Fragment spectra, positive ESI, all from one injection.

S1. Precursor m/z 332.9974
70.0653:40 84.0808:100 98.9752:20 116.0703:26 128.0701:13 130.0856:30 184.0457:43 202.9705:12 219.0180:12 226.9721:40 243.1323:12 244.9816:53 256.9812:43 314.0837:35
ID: By mass alone: 116.0703 C5H10NO2+, 84.0808 C5H10N+, 70.0653 C4H8N+. Commonly read as 84.0808 (lysine or pipecolate immonium), 70.0653 (proline immonium), though other structures fit. tR 16 s.

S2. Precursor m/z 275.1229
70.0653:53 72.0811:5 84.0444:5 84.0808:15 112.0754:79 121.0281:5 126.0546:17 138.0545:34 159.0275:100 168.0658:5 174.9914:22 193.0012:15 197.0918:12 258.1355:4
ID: C11H19N2O6+; most likely C11H18N2O6 as [M+H]+. No structure assigned. Class: Carboxylic acids and derivatives. Estimated probability 0.95. tR 25 s.
Possible structures for C11H18N2O6 [M+H]+ (probability): CC(=O)NCCCC(NC(=O)CCC(=O)O)C(=O)O (in silico), p=0.09 | CC(=O)NC(CCCNC(=O)CCC(=O)O)C(=O)O (in silico), p=0.06 | something else, p=0.85
Fragment ions: 70.0653 C4H8N+ | 72.0811 C4H10N+ | 84.0444 C4H6NO+ | 84.0808 C5H10N+ | 112.0754 C6H10NO+ | 121.0281 C7H5O2+ | 126.0546 C6H8NO2+ | 138.0545 C7H8NO2+ | 168.0658 C8H10NO3+ | 197.0918 C9H13N2O3+ (loss of C2H6O3)

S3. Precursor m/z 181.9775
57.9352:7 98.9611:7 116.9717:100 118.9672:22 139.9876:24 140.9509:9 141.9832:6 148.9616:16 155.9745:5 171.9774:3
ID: Likely inorganic or metal-containing ion. Estimated probability 0.80. tR 712 s.

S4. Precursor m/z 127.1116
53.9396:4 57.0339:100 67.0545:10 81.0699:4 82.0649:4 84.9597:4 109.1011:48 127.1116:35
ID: C8H15O+; most likely C8H14O as [M+H]+. No structure assigned. Class: Organooxygen compounds. Estimated probability 0.87. tR 153 s.
Possible structures for C8H14O [M+H]+ (probability): octenal, CCCCCC=CC=O, p=0.48 | oct-6-en-3-one, CC=CCCC(=O)CC, p=0.07 | 5-methylhept-2-enal, CCC(C)CC=CC=O, p=0.03 | something else, p=0.42
Fragment ions: 57.0339 C3H5O+ (loss of C5H10) | 67.0545 C5H7+ (loss of C3H8O) | 109.1011 C8H13+ (loss of H2O) | 127.1116 C8H15O+ precursor

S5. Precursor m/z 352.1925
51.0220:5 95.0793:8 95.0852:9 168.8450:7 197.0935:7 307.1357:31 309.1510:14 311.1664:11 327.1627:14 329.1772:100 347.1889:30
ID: Losses from the precursor: C2H7N to 307.1357. By mass alone: 95.0852 C7H11+. tR 495 s.

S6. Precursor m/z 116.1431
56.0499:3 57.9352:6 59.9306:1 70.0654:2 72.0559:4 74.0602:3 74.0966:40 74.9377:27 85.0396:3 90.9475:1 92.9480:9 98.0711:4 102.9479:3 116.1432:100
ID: C7H18N+; most likely C7H17N as [M+H]+. No structure assigned. tR 709 s.

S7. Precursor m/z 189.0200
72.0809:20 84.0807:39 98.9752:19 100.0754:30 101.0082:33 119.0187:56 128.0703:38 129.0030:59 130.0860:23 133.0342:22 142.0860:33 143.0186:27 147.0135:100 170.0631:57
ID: Unknown. tR 16 s.

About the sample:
Sample origin: Mus musculus
MS platform: Q Exactive
Study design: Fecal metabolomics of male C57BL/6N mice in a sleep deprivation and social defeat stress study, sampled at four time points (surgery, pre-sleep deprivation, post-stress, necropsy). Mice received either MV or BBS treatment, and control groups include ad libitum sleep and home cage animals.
Sample metadata: time: surgery; extract: methanol-water (1:1); method: C18 reverse phase, positive mode, Q Exactive; material: stool; sleep: sleep deprivation; treatment: BBS (control); latitude and longitude as deposited: 42.06 N, 87.67 W; strain: C57BL/6N
Study: ONR Primary - Stool
Keywords: sleep, GNPS, ONR, Stool, Metabolomics
